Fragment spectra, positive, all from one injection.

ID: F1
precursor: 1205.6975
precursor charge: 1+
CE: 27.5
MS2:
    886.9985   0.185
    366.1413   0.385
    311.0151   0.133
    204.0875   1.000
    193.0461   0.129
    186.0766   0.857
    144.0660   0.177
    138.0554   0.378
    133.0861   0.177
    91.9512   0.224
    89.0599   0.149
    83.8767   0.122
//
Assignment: Fragments with one fitting formula: 144.0660 C6H10NO3+, 89.0599 C4H9O2+. Elutes at 288 s.

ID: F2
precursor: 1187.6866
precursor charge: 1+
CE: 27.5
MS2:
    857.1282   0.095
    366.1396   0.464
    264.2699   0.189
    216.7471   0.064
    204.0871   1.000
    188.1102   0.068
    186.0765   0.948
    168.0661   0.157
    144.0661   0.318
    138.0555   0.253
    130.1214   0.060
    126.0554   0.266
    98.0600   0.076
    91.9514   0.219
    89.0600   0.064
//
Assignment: Fragments with one fitting formula: 144.0661 C6H10NO3+, 89.0600 C4H9O2+. Elutes at 305 s.

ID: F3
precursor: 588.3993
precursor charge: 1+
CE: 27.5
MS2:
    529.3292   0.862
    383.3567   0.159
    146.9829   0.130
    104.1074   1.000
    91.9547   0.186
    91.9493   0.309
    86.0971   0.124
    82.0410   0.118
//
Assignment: Tentatively the lipid LPC 21:0 (C29H60NO7P, [M+Na]+). Elutes at 321 s.
Peak assignments: 86.0971 C5H12N+; 104.1074 C5H14NO+; 146.9829 C2H5NaO4P+; 529.3292 C26H51NaO7P+ (C3H9N lost)

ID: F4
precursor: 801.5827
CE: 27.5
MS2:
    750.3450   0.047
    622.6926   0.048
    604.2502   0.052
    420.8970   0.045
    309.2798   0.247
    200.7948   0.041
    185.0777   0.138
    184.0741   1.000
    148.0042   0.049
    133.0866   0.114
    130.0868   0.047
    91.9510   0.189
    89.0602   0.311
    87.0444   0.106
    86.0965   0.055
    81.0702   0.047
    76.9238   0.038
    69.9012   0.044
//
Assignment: Fragments with one fitting formula: 89.0602 C4H9O2+, 87.0444 C4H7O2+, 86.0965 C5H12N+. Often a marker: 89.0602 (polyethylene glycol unit); isomers are possible. Elutes at 346 s.

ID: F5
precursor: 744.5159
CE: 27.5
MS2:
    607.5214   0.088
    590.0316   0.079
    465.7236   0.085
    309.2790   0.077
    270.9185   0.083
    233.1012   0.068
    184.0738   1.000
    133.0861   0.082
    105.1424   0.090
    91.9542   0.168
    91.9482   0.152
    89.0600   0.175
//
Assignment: Tentatively the lipid PC 32:3;O (C40H74NO9P, [M+H]+). Elutes at 347 s.
Peak assignments: 184.0738 C5H15NO4P+; 233.1012 C10H17O6+; 309.2790 C20H37O2+

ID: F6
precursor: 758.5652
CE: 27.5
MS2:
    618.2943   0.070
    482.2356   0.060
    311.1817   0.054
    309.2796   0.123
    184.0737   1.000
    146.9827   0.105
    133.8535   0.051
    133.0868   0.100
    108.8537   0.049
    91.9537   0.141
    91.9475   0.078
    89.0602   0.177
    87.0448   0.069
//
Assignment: Best ion formula, uncertain: C42H81NO8P+. Elutes at 347 s.
Peak assignments: 87.0448 C4H7O2+; 184.0737 C5H15NO4P+; 309.2796 C20H37O2+; 311.1817 C24H23+

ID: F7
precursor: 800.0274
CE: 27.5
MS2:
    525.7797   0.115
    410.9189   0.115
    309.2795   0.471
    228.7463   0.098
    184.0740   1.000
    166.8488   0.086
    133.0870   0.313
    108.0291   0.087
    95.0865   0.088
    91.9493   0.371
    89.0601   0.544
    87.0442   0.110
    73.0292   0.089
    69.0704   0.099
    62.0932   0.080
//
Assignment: Fragments with one fitting formula: 95.0865 C7H11+, 89.0601 C4H9O2+, 87.0442 C4H7O2+, 73.0292 C3H5O2+, 69.0704 C5H9+. Often a marker: 89.0601 (polyethylene glycol unit); isomers are possible. The spectrum may be mixed. Elutes at 352 s.

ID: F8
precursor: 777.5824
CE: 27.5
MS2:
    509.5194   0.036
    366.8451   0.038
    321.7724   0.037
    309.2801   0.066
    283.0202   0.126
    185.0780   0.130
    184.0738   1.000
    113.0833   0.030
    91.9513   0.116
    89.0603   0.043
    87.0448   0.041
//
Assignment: Best ion formula, uncertain: C42H83NO9P+. The selected precursor is its M+1 isotope peak. The spectrum may be mixed. Elutes at 378 s.

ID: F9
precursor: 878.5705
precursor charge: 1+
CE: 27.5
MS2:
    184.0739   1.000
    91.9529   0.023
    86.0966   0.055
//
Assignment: Probably PC 44:12, C52H80NO8P, as [M+H]+. Elutes at 404 s.
Peak assignments: 86.0966 C5H12N+; 184.0739 C5H15NO4P+

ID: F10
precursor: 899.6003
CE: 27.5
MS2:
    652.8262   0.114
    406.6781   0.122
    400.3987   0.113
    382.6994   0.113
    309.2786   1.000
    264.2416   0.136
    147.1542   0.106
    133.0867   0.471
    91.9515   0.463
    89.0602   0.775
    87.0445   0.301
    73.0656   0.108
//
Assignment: Fragments with one fitting formula: 89.0602 C4H9O2+, 87.0445 C4H7O2+. Often a marker: 89.0602 (polyethylene glycol unit); isomers are possible. The spectrum may be mixed. Elutes at 404 s.

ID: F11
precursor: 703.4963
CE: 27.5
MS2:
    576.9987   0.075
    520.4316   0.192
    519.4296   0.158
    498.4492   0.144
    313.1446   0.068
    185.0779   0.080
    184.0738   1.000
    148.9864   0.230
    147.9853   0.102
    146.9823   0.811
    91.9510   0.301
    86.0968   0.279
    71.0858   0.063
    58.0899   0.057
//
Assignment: Fragments with one fitting formula: 86.0968 C5H12N+, 71.0858 C5H11+. Elutes at 419 s.

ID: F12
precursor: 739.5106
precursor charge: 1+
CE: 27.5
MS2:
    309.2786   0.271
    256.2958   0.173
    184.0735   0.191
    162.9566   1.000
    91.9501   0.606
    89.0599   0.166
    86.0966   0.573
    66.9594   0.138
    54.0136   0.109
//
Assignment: Fragments with one fitting formula: 89.0599 C4H9O2+, 86.0966 C5H12N+. Often a marker: 89.0599 (polyethylene glycol unit); isomers are possible. Elutes at 428 s.

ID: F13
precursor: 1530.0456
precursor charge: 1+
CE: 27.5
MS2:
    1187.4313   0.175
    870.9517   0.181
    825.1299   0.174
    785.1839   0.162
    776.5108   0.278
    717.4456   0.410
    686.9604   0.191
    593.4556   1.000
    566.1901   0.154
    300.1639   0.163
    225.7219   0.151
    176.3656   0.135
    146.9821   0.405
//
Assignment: The ion is C84H152N2NaO16P2+. This ion alone may not settle the call. Much of the strong signal is not assigned to this ion. Elutes at 439 s.

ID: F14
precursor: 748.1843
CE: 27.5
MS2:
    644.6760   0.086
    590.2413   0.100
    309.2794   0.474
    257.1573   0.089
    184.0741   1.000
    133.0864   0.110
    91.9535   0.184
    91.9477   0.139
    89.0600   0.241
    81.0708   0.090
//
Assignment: Fragments with one fitting formula: 89.0600 C4H9O2+, 81.0708 C6H9+. Often a marker: 89.0600 (polyethylene glycol unit); isomers are possible. The spectrum may be mixed. Elutes at 440 s.

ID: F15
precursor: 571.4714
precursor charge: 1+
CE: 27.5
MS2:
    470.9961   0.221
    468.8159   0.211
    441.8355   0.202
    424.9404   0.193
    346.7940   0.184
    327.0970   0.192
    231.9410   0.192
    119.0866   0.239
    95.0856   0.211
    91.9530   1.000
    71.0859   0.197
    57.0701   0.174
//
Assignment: Fragments with one fitting formula: 119.0866 C9H11+, 71.0859 C5H11+, 57.0701 C4H9+. Elutes at 455 s.

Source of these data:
Source: Mus musculus
Instrument: Thermo Q Exactive Orbitrap
Study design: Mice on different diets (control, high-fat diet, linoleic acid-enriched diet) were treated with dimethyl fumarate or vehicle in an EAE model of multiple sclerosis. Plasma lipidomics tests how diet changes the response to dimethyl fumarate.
Sample metadata: treatment: vehicle; material: blood plasma; medium: linoleic acid-enriched diet; chromatography: Reversed phase; Thermo Acclaim C30 (150 x 2.1mm,3um); diet: LA
Dataset: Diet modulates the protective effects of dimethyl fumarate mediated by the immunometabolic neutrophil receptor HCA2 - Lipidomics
